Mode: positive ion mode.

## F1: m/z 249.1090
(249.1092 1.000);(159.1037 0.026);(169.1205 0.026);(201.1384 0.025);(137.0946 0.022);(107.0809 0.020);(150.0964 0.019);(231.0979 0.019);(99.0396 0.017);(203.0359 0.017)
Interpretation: Best ion formula, uncertain: C12H18NaO4+. This scan alone may not settle the call. tR 211 s.

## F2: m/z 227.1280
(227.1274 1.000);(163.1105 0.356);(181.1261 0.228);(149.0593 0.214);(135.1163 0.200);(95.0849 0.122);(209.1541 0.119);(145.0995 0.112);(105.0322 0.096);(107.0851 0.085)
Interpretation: Composition C12H19O4+; not identified further. tR 211 s.

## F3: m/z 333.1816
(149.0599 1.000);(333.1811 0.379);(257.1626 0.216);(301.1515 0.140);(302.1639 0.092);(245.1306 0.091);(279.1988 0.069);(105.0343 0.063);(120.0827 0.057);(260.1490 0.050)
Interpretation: C18H25N2O4+; most likely C18H24N2O4 as [M+H]+. No structure assigned. This scan alone may not settle the call. tR 214 s.
Peaks: 333.1811: precursor; 149.0599: C9H9O2+ (C9H16N2O2 lost); 105.0343: C7H5O+

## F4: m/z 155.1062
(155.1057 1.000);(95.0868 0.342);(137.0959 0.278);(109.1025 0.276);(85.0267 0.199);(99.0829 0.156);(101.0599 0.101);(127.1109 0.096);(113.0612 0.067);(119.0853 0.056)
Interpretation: Composition C9H15O2+; not identified further. This scan alone may not settle the call. tR 215 s.

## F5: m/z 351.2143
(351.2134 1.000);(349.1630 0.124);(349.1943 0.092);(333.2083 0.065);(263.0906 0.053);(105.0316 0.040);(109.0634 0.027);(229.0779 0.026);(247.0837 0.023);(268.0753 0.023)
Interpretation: Best ion formula, uncertain: C20H31O5+. This scan alone may not settle the call. tR 215 s.

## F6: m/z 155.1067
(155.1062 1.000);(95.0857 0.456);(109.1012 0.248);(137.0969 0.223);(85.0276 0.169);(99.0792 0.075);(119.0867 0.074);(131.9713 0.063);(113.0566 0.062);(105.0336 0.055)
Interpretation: C9H15O2+; most likely C9H14O2 as [M+H]+. No structure assigned. This scan alone may not settle the call. tR 216 s.
Ranked candidates for C9H14O2 [M+H]+: 5-pent-1-enyloxolan-2-one, CCCC=CC1CCC(=O)O1, p=0.14; 5-(3-methylbut-1-enyl)oxolan-2-one, CC(C)C=CC1CCC(=O)O1, p=0.03; none of these, p=0.83
Peaks: 155.1062: precursor; 109.1012: C8H13+ (CH2O2 lost); 95.0857: C7H11+ (C2H4O2 lost); 85.0276: C4H5O2+ (C5H10 lost)

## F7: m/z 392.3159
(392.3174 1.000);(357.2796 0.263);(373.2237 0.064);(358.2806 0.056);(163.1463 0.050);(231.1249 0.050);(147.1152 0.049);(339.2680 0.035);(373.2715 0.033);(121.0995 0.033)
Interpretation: Composition C24H42NO3+; not identified further. tR 224 s.

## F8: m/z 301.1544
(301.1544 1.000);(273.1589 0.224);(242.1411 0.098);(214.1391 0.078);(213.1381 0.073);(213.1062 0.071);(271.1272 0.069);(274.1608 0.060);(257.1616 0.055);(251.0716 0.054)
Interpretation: Best ion formula, uncertain: C17H21N2O3+. tR 224 s.

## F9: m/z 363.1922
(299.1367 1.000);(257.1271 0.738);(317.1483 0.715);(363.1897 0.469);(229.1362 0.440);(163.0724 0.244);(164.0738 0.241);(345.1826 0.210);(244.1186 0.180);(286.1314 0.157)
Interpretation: Mass differences fit H2O to 345.1826, C2H6O to 317.1483. tR 224 s.

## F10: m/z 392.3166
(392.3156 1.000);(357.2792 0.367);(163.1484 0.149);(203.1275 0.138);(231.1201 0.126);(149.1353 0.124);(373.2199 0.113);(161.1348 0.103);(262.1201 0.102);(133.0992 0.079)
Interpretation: Best ion formula, uncertain: C24H42NO3+. tR 225 s.

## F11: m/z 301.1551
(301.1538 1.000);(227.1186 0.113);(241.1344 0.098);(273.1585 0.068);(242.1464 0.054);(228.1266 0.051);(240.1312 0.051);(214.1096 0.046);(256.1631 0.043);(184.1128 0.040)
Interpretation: C17H21N2O3+; most likely C17H20N2O3 as [M+H]+. No structure assigned. tR 225 s.

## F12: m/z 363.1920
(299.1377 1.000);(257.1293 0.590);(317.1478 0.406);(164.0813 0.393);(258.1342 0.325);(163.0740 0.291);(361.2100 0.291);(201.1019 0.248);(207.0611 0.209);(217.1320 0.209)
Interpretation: Ranked ion formulas (unconfirmed): C19H27N2O5+ (score 0.34, explains 56%). tR 225 s.

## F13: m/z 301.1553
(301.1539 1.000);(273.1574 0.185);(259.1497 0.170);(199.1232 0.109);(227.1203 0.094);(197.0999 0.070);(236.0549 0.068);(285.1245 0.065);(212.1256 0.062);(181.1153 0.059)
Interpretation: Best ion formula, uncertain: C17H21N2O3+. tR 226 s.

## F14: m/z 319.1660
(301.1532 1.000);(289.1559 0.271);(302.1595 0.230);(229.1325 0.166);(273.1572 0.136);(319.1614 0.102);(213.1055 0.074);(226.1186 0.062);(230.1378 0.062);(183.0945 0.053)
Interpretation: C17H23N2O4+; most likely C17H22N2O4 as [M+H]+. No structure assigned. tR 226 s.
Peaks: 319.1614: precursor; 301.1532: C17H21N2O3+ (H2O lost); 289.1559: C16H21N2O3+ (CH2O lost); 229.1325: C14H17N2O+ (C3H6O3 lost)

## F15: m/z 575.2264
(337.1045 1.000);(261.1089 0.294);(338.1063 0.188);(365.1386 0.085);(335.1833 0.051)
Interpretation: Best ion formula, uncertain: C31H36NaO9+. tR 229 s.
Peaks: 365.1386: C22H21O5+; 261.1089: C13H18NaO4+

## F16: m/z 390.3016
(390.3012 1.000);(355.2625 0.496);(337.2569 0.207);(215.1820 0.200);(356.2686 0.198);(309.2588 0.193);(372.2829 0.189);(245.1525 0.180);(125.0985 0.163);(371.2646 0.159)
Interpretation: Best ion formula, uncertain: C24H40NO3+. tR 231 s.

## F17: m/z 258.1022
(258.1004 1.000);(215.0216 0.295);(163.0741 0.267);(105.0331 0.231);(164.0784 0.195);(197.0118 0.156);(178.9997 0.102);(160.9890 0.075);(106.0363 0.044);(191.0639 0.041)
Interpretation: Probably not a sample metabolite as such: calcium adduct ion, CaC10H20NO4+. tR 232 s.

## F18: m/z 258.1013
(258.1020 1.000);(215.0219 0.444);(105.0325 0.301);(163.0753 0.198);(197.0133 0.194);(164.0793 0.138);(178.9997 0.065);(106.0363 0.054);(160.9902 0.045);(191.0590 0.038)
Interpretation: Probably not a sample metabolite as such: calcium adduct ion, CaC10H20NO4+. tR 233 s.

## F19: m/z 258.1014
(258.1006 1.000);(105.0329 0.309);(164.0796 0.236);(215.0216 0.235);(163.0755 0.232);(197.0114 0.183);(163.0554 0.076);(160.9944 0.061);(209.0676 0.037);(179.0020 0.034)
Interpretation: Probably not a sample metabolite as such: calcium adduct ion, CaC10H20NO4+. tR 234 s.

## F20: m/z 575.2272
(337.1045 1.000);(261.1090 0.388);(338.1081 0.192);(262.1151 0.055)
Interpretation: Best ion formula, uncertain: C31H36NaO9+. tR 236 s.
Peaks: 261.1090: C13H18NaO4+

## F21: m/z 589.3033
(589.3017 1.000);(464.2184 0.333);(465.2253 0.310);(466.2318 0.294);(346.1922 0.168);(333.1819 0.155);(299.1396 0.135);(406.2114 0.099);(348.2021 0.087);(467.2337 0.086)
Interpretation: C33H41N4O6+; most likely C33H40N4O6 as [M+H]+. No structure assigned. tR 236 s.
Ranked candidates for C33H40N4O6 [M+H]+: CC=C1C(=CC2=NC(=Cc3[nH]c(CC4NC(=O)C(CC)=C4C)c(C)c3CCC(=O)O)C(CCC(=O)O)=C2C)NC(=O)C1C (in silico), p=0.13; none of these, p=0.87
Peaks: 589.3017: precursor; 466.2318: C26H32N3O5+ (C7H9NO lost); 465.2253: C28H33O6+ (C5H8N4 lost); 406.2114: C24H28N3O3+ (C9H13NO3 lost); 348.2021: C19H28N2O4+•; 333.1819: C18H25N2O4+; 299.1396: C17H19N2O3+

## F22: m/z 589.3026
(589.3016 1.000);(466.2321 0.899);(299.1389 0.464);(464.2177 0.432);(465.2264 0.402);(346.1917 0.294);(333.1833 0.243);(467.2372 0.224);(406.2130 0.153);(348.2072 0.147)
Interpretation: C33H41N4O6+; most likely C33H40N4O6 as [M+H]+. No structure assigned. Likely class: Tetrapyrroles and derivatives. tR 237 s.
Ranked candidates for C33H40N4O6 [M+H]+: CC=C1C(=CC2=NC(=Cc3[nH]c(CC4NC(=O)C(CC)=C4C)c(C)c3CCC(=O)O)C(CCC(=O)O)=C2C)NC(=O)C1C (in silico), p=0.13; none of these, p=0.87
Peaks: 589.3016: precursor; 466.2321: C26H32N3O5+ (C7H9NO lost); 465.2264: C28H33O6+ (C5H8N4 lost); 464.2177: C26H30N3O5+ (C7H11NO lost); 406.2130: C24H28N3O3+ (C9H13NO3 lost); 348.2072: C22H26N3O+; 346.1917: C22H24N3O+; 333.1833: C23H25O2+; 299.1389: C17H19N2O3+

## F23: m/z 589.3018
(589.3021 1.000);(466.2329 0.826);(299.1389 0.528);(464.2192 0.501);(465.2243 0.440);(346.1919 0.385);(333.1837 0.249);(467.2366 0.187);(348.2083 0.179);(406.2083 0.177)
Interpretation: C33H41N4O6+; most likely C33H40N4O6 as [M+H]+. No structure assigned. tR 238 s.
Ranked candidates for C33H40N4O6 [M+H]+: CC=C1C(=CC2=NC(=Cc3[nH]c(CC4NC(=O)C(CC)=C4C)c(C)c3CCC(=O)O)C(CCC(=O)O)=C2C)NC(=O)C1C (in silico), p=0.13; none of these, p=0.87
Peaks: 589.3021: precursor; 466.2329: C26H32N3O5+ (C7H9NO lost); 465.2243: C28H33O6+ (C5H8N4 lost); 406.2083: C21H30N2O6+•; 346.1919: C22H24N3O+; 333.1837: C23H25O2+; 299.1389: C17H19N2O3+

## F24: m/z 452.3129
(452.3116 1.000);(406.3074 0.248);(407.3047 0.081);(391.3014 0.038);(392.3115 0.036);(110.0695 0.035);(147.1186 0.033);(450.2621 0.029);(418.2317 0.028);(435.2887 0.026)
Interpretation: Best ion formula, uncertain: C22H47NO6P+. tR 243 s.

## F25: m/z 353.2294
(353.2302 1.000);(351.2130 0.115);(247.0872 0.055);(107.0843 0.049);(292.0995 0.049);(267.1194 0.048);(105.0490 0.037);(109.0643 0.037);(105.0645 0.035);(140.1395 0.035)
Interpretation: Best ion formula, uncertain: C20H33O5+. This scan alone may not settle the call. tR 243 s.

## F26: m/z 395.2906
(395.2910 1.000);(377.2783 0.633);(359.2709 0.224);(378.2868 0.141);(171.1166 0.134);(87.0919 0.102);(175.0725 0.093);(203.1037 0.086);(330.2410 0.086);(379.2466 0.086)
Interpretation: Best ion formula, uncertain: C22H39N2O4+. tR 244 s.
Peaks: 395.2910: precursor; 378.2868: C22H38N2O3+•; 377.2783: C22H37N2O3+ (H2O lost); 359.2709: C22H35N2O2+ (2 H2O lost); 330.2410: C21H32NO2+ (CH7NO2 lost); 171.1166: C13H15+; 87.0919: C4H11N2+

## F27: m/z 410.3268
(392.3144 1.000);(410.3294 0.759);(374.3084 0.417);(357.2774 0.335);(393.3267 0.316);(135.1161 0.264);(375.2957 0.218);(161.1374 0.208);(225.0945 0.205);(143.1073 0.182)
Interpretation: Mass differences fit H2O to 392.3144. Low-mass fragments fit 143.1073 C8H15O2+, 135.1161 C10H15+. tR 247 s.

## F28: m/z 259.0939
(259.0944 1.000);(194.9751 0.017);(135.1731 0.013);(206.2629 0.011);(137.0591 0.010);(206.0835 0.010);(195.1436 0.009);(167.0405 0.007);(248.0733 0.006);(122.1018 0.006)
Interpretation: Best ion formula, uncertain: C13H16NaO4+. This scan alone may not settle the call. tR 247 s.

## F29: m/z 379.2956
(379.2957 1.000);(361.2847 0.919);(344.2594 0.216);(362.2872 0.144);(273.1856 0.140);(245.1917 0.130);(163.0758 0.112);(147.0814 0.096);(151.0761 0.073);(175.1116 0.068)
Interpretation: Best ion formula, uncertain: C22H39N2O3+. This scan alone may not settle the call. tR 249 s.
Peaks: 379.2957: precursor; 361.2847: C22H37N2O2+ (H2O lost); 344.2594: C22H34NO2+ (H2O + NH3 lost); 175.1116: C12H15O+; 163.0758: C10H11O2+; 151.0761: C9H11O2+

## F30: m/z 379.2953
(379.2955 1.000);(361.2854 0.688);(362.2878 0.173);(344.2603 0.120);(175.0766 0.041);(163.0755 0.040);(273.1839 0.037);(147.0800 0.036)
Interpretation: Composition C22H39N2O3+; not identified further. This scan alone may not settle the call. tR 250 s.
Peaks: 379.2955: precursor; 361.2854: C22H37N2O2+ (H2O lost); 163.0755: C10H11O2+; 147.0800: C10H11O+

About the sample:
Organism or sample type: Homo sapiens
MS platform: maXis
Study design: Stool samples from people who do or do not consume fermented foods were analysed by untargeted LC-MS/MS to find metabolites linked to fermented food consumption. Samples come from a 4-week longitudinal cohort.
Sample metadata: material: feces
Data set: Danone fermentation study
Tags: fecal, fermentation, fermented foods
